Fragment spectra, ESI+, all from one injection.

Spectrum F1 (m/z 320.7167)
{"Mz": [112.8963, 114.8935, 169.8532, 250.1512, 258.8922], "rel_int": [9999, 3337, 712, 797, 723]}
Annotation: Likely inorganic or metal-containing ion. Estimated probability 0.65. Elutes at 0.8 min. Collision energy 35.

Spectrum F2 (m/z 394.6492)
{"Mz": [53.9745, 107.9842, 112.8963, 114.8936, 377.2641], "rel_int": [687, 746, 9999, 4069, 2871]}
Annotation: Likely inorganic or metal-containing ion. A better scan would help confirm this. Estimated probability 0.78. Elutes at 0.8 min. Collision energy 35.

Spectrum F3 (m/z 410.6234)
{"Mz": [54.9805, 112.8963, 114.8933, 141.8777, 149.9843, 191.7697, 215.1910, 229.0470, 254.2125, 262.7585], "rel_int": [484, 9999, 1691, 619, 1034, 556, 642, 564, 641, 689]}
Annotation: Likely inorganic or metal-containing ion. A better scan would help confirm this. Estimated probability 0.78. Elutes at 0.8 min. Collision energy 35.

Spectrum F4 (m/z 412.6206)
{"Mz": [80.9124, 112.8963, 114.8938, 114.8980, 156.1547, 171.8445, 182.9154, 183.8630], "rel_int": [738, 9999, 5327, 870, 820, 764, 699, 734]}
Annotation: Likely inorganic or metal-containing ion. A better scan would help confirm this. Estimated probability 0.78. Elutes at 0.8 min. Collision energy 35.

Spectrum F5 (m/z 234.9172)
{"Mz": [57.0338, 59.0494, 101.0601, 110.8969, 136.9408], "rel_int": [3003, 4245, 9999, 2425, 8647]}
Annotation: Precursor loses H3PO4 to 136.9408. No formula scored well. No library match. The spectrum may be mixed. Elutes at 0.8 min. Collision energy 35.

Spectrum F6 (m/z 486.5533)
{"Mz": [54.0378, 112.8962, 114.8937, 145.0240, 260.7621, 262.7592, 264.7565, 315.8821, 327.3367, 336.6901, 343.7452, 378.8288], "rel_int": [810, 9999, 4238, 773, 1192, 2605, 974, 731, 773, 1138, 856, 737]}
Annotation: Likely inorganic or metal-containing ion. Estimated probability 0.80. Elutes at 0.8 min. Collision energy 35.

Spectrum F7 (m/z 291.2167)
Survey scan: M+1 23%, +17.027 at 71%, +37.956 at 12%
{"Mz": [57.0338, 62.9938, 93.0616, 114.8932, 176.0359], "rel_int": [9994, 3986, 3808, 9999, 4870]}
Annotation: Best ion formula, uncertain: C15H31O5+. Much of the strong signal is not assigned to this ion. Elutes at 0.8 min. Collision energy 35.

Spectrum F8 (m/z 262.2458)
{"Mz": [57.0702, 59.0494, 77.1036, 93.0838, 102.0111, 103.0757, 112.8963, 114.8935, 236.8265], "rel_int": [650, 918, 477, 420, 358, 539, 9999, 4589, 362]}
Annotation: Composition C15H33O3+; not identified further. What was isolated is the M+1 isotope of that ion. The spectrum may be mixed. Elutes at 0.8 min. Collision energy 35.

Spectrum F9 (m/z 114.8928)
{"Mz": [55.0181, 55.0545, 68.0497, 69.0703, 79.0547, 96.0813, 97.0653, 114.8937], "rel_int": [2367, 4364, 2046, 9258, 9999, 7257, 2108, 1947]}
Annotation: No formula scored well. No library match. Elutes at 0.7 min. Collision energy 35.

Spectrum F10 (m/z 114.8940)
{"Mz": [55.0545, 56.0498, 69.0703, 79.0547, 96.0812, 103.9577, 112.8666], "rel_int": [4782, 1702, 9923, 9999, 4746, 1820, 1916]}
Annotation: No formula scored well. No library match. Elutes at 0.8 min. Collision energy 35.

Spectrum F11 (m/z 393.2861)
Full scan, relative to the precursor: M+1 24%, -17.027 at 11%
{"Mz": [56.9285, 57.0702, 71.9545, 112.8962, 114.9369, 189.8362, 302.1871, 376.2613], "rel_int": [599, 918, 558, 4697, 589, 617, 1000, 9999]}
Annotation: Best ion formula, uncertain: C21H37N4O3+. A better scan would help confirm this. Estimated probability 0.81. Elutes at 0.8 min. Collision energy 35.
Peaks:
376.2613 C21H34N3O3+
57.0702 C4H9+

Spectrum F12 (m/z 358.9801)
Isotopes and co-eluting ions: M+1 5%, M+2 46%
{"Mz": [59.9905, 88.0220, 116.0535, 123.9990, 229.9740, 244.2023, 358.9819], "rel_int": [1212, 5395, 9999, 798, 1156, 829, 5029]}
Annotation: Likely aluminium adduct ion: AlC15H8O7S+. Estimated probability 0.62. Elutes at 0.8 min. Collision energy 35.

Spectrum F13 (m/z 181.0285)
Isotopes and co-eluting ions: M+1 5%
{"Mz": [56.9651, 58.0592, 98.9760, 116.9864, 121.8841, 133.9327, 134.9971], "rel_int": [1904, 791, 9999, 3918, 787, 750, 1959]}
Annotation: Likely inorganic or metal-containing ion. Estimated probability 0.80. Elutes at 0.8 min. Collision energy 35.

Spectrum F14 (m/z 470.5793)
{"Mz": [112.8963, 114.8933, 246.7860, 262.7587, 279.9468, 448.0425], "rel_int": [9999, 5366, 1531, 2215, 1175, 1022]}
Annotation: Likely inorganic or metal-containing ion. Estimated probability 0.80. Elutes at 0.8 min. Collision energy 35.

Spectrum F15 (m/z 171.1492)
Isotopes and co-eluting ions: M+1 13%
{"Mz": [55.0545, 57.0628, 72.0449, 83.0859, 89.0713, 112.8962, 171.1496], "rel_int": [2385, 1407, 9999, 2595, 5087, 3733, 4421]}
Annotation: [M+H]+ of C9H18N2O; best candidate, uncertain: 3-Cyclohexyl-1,1-dimethylurea, CN(C)C(=O)NC1CCCCC1. Estimated probability 0.60. Elutes at 0.8 min. Collision energy 35.
Peaks:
171.1496 C9H19N2O+ precursor
89.0713 C3H9N2O+
83.0859 C6H11+
72.0449 C3H6NO+
55.0545 C4H7+
Chance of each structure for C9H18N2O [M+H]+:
3-Cyclohexyl-1,1-dimethylurea, CN(C)C(=O)NC1CCCCC1, p=60%
N,N,4,4,6-pentamethyl-5,6-dihydro-1,3-oxazin-2-amine, CC1CC(C)(C)N=C(N(C)C)O1, p=5%
something else, p=35%

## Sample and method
Species: Vibrio cholerae
Acquired on: Thermo Fusion Orbitrap
Run details: material: bacterial cells; method: hilic pos; strain: N16961 background; sample source: Bacterial origin; factor: mutanat
Dataset: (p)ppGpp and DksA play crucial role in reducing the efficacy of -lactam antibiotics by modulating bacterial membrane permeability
